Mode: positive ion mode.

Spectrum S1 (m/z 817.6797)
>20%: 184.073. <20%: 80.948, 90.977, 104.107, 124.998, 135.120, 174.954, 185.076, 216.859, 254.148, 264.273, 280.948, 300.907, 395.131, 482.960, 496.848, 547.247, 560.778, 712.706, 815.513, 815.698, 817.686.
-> Probably PC O-38:2, C46H90NO7P, as [M+NH4]+. Elutes at 369 s.
Annotated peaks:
  104.107 C5H14NO+
  124.998 C4HN2O3+
  184.073 C5H15NO4P+
  817.686 C46H94N2O7P+ precursor

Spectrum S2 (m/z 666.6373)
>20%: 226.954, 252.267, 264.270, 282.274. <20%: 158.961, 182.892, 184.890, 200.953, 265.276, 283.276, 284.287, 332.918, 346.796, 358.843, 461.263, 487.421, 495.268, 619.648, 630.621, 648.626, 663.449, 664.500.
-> Best ion formula, uncertain: C42H84NO4+. Elutes at 405 s.

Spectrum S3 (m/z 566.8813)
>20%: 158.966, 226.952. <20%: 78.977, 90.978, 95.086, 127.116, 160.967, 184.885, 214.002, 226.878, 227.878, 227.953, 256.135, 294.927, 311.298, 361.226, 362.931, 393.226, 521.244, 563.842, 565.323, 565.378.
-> Likely inorganic or metal-containing ion. Elutes at 406 s.

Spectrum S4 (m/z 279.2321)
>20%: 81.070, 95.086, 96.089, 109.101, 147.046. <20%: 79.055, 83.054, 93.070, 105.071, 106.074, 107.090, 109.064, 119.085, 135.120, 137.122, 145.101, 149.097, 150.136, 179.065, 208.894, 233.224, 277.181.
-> The ion is C18H31O2+. This scan alone may not settle the call. Elutes at 380 s.
Annotated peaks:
  79.055 C6H7+
  81.070 C6H9+
  93.070 C7H9+
  95.086 C7H11+
  109.064 C7H9O+
  109.101 C8H13+
  119.085 C9H11+
  145.101 C11H13+

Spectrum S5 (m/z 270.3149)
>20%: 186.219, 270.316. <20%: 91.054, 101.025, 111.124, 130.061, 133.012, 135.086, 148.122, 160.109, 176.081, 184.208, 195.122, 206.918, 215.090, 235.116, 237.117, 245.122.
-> The ion is C18H40N+. This scan alone may not settle the call. Elutes at 368 s.

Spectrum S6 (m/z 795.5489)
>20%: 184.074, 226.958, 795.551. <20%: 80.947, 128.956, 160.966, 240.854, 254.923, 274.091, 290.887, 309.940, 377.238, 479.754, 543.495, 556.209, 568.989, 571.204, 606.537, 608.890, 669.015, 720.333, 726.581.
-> No formula scored well. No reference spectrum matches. Elutes at 383 s.

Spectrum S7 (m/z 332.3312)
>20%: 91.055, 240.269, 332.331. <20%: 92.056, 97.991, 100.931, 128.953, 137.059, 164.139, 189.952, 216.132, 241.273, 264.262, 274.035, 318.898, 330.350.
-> Likely Benzyl-dimethyl-tetradecylammonium, CCCCCCCCCCCCCC[N+](C)(C)Cc1ccccc1 or a close isomer (C23H42N, [M]+). Elutes at 371 s.
Annotated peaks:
  91.055 C7H7+
  240.269 C16H34N+ (loss of C7H8)
  332.331 C23H42N+ precursor
Ranked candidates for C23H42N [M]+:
  Benzyl-dimethyl-tetradecylammonium, CCCCCCCCCCCCCC[N+](C)(C)Cc1ccccc1, p=90%
  something else, p=10%

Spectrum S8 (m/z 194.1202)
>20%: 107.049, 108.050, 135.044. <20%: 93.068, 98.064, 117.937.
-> Best ion formula, uncertain: C11H16NO2+. Elutes at 368 s.
Annotated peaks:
  107.049 C7H7O+ (loss of C4H9NO)
  135.044 C8H7O2+ (loss of C3H9N)

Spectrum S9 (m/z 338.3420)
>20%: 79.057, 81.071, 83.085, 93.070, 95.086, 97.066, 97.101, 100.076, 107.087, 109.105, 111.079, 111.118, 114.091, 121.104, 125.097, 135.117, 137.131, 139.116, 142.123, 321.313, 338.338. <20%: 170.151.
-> Likely formula C22H43NO ([M+H]+, ion C22H44NO+). Elutes at 382 s.
Annotated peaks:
  83.085 C6H11+
  93.070 C7H9+
  95.086 C7H11+
  97.101 C7H13+
  100.076 C5H10NO+
  114.091 C6H12NO+
  125.097 C8H13O+
  135.117 C10H15+
  142.123 C8H16NO+

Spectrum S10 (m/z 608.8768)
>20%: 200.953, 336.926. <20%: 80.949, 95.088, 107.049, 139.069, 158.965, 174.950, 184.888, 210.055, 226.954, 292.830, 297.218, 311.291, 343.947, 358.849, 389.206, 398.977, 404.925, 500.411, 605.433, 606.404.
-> Likely inorganic or metal-containing ion. Elutes at 405 s.

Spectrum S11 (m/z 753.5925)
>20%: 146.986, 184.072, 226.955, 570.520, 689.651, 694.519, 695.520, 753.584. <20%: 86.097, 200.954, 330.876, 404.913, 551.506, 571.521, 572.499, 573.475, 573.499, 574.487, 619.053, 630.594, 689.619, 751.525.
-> Best ion formula, uncertain: C41H83N2NaO6P+. This scan alone may not settle the call. Elutes at 406 s.

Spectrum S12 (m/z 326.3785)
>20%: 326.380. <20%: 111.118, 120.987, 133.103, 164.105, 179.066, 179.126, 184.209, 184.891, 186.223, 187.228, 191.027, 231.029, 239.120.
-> Best ion formula, uncertain: C22H48N+. Elutes at 380 s.

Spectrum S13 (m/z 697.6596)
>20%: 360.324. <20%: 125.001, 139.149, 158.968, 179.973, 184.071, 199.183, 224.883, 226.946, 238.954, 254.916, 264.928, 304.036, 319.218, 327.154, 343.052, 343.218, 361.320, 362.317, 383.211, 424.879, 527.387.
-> The ion is C44H86N2NaO2+. This scan alone may not settle the call. Elutes at 384 s.
Annotated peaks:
  139.149 C10H19+
  360.324 C22H43NNaO+

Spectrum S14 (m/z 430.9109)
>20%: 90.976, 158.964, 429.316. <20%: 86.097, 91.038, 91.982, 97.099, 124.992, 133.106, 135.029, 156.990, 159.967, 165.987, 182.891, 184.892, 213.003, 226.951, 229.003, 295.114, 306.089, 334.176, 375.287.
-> Likely inorganic or metal-containing ion. Elutes at 407 s.

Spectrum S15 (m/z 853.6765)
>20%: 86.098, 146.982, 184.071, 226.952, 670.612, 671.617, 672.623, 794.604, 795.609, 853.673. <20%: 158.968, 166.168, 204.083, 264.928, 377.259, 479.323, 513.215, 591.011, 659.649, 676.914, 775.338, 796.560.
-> Probably SM 42:1;O3, C47H95N2O7P, as [M+Na]+. Elutes at 390 s.
Annotated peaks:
  146.982 C2H5NaO4P+
  794.604 C44H86NNaO7P+ (loss of C3H9N)
  853.673 C47H95N2NaO7P+ precursor

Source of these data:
Organism or sample type: Cutibacterium acnes
Instrument: maXis
Preparation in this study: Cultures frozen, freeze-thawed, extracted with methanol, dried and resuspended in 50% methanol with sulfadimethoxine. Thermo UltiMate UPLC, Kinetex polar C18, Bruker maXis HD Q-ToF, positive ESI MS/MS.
Strain: Propionibacterium acnes HL002PA1
Extract: methanol
Material: bacterial culture
Time: 72 h anaerobic incubation
Medium: fecal culture medium with bile salts
Method: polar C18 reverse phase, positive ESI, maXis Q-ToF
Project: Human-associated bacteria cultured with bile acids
